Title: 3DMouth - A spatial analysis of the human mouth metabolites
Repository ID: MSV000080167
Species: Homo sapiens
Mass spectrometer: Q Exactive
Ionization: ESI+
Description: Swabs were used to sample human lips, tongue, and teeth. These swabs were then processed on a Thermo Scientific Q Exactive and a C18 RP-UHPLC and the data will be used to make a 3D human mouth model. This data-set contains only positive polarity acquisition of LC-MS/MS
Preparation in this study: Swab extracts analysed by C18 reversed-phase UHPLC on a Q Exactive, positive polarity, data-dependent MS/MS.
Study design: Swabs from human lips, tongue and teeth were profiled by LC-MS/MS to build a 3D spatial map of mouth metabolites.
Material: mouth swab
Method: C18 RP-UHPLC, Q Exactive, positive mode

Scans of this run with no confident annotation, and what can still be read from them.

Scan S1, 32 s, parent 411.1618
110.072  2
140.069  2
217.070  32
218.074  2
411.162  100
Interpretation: [M+Na]+ of C18H28O9; best candidate, uncertain: 1,4,7,14,17-pentaoxacyclotricosane-8,13,18,23-tetrone, O=C1CCCCC(=O)OCCOC(=O)CCCCC(=O)OCCOCCO1. Class: Carboxylic acids and derivatives. This ion alone may not settle the call. (p = 0.52)

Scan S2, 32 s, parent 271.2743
123.092  11
156.175  100 <C10H22N+>
157.178  13
Interpretation: C16H35N2O+; most likely C16H34N2O as [M+H]+. No structure assigned. Class: Carboxylic acids and derivatives. (p = 0.86)

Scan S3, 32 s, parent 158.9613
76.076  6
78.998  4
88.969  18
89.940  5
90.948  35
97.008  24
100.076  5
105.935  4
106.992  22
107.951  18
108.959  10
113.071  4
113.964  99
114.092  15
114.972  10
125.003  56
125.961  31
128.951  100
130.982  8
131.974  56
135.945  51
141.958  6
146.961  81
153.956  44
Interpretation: Likely inorganic or metal-containing ion. (p = 0.80)

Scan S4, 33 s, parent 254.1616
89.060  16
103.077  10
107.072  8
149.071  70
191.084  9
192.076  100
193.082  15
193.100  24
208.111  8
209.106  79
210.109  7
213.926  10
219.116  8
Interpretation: Fragments with one fitting formula: 103.077 C5H11O2+, 89.060 C4H9O2+. Possible markers: 89.060 (polyethylene glycol unit).

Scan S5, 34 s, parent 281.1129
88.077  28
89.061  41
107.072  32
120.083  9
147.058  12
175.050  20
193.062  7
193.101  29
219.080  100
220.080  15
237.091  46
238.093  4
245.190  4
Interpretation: Best ion formula, uncertain: C13H17N2O5+. A better scan would help confirm this. Much of the strong signal is not assigned to this ion.

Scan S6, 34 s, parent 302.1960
84.082  7 <C5H10N+>
102.092  44 <C5H12NO+>
114.093  8 <C6H12NO+>
123.118  16 <C9H15+>
128.108  3 <C7H14NO+>
145.051  10 <C6H9O4+>
155.072  8
162.076  16 <C6H12NO4+>
202.107  63 <C9H16NO4+>
203.114  8
226.897  8
257.018  3
275.031  9
302.196  100 <C15H28NO5+ (precursor)>
Interpretation: [M+H]+ of C15H27NO5; best candidate, uncertain: CC1(C)CC(O)CC(C)(C)N1CCOC(=O)CCC(=O)O. (p = 0.53).
Chance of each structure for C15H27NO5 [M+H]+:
0.53 CC1(C)CC(O)CC(C)(C)N1CCOC(=O)CCC(=O)O
0.47 something else

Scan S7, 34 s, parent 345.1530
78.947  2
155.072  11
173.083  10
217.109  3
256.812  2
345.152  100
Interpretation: Ion formula C14H26NaO8+; adduct and structure open. This ion alone may not settle the call.

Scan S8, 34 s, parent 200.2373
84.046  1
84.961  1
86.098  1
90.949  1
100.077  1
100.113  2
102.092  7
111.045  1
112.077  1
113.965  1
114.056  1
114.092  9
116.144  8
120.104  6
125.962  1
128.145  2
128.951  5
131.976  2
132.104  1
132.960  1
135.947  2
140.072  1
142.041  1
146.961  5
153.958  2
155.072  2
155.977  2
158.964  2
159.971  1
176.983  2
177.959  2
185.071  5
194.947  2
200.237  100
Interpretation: Best ion formula, uncertain: C13H30N+.

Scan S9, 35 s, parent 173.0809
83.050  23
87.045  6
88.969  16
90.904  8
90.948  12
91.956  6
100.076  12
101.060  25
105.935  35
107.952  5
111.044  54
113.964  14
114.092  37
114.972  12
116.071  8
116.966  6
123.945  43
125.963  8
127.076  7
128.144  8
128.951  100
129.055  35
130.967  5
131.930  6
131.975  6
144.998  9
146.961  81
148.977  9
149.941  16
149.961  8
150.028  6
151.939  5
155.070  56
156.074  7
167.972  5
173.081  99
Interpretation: Ion formula C8H13O4+; adduct and structure open. A better scan would help confirm this. Much of the strong signal is not assigned to this ion.

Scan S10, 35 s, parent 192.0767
106.066  13 <C7H8N+>
107.074  7
107.960  8
121.076  10 <C7H9N2+>
134.048  18
135.046  26 <C8H7O2+>
141.972  4
142.980  7
147.055  27 <C8H7N2O+>
147.094  5
148.064  5
149.071  100 <C8H9N2O+>
149.109  4
150.075  11
151.978  5
160.063  7
163.101  4
164.985  14
170.914  7
170.973  10
175.051  34 <C9H7N2O2+>
175.087  74
176.056  4
177.066  12
188.925  23
192.077  62 <C9H10N3O2+ (precursor)>
Interpretation: C9H10N3O2+; most likely C9H9N3O2 as [M+H]+. No structure assigned. (p = 0.88)

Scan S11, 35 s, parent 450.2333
83.050  5 <C5H7O+>
111.046  12 <C6H7O2+>
155.070  100
156.076  10
173.081  22
217.107  18 <C10H17O5+>
389.181  12 <C18H29O9+>
433.207  82 <C20H33O10+>
434.210  28
Interpretation: Likely 1,4,7,14,17,20-hexaoxacyclohexacosane-8,13,21,26-tetrone, O=C1CCCCC(=O)OCCOCCOC(=O)CCCCC(=O)OCCOCCO1 (C20H32O10, [M+NH4]+). Class: Carboxylic acids and derivatives. (p = 0.74).
Chance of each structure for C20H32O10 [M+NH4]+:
0.74 1,4,7,14,17,20-hexaoxacyclohexacosane-8,13,21,26-tetrone, O=C1CCCCC(=O)OCCOCCOC(=O)CCCCC(=O)OCCOCCO1
0.26 something else

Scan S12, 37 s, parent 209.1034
147.055  4 <C8H7N2O+>
149.071  28 <C8H9N2O+>
175.050  11
175.086  45
192.077  100 <C9H10N3O2+>
193.080  12
193.097  56
Interpretation: C9H13N4O2+; most likely C9H12N4O2 as [M+H]+. No structure assigned. (p = 0.72).
Chance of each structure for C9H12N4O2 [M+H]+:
0.41 [3-(carbamoylamino)-4-methylphenyl]urea, Cc1ccc(NC(N)=O)cc1NC(N)=O
0.03 [3-(carbamoylamino)-2-methylphenyl]urea, Cc1c(NC(N)=O)cccc1NC(N)=O
0.56 something else

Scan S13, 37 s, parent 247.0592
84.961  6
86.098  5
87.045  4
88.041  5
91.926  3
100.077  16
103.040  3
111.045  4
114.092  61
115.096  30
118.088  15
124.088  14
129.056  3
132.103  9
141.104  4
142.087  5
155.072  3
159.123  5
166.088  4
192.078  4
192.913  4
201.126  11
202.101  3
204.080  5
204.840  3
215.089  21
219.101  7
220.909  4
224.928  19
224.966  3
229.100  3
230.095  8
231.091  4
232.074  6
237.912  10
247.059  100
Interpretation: Best ion formula, uncertain: C9H12KN4O2+. This ion alone may not settle the call.

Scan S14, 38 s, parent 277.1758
84.960  14
86.061  3 <C4H8NO+>
87.045  3 <C4H7O2+>
100.076  40 <C5H10NO+>
112.076  13 <C6H10NO+>
114.093  5 <C6H12NO+>
116.072  5 <C5H10NO2+>
130.086  39 <C6H12NO2+>
136.077  6
149.024  15 <C8H5O3+>
155.072  6
173.081  9
174.112  55 <C8H16NO3+>
175.118  8
208.040  12
217.110  5
226.053  8
233.072  3
251.049  6
251.083  2
253.883  4
261.137  3
262.013  16
277.176  100 <C12H25N2O5+ (precursor)>
Interpretation: C12H25N2O5+; most likely C12H24N2O5 as [M+H]+. No structure assigned. A better scan would help confirm this. (p = 0.78).
Chance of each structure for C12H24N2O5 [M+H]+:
0.12 [O-][N+]1(CCOCC[N+]2([O-])CCOCC2)CCOCC1 (in silico)
0.03 4-[2-(2-morpholin-4-yloxyethoxy)ethoxy]morpholine, C(CON1CCOCC1)OCCON1CCOCC1
0.85 something else

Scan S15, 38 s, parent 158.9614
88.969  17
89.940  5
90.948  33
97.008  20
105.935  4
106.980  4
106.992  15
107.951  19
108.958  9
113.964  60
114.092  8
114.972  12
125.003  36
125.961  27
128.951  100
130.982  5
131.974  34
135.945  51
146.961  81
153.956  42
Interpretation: Likely inorganic or metal-containing ion. (p = 0.80)

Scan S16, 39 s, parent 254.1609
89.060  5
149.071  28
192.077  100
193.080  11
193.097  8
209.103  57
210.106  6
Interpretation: Neutral losses: C2H7N to 209.103. Fragments with one fitting formula: 89.060 C4H9O2+.
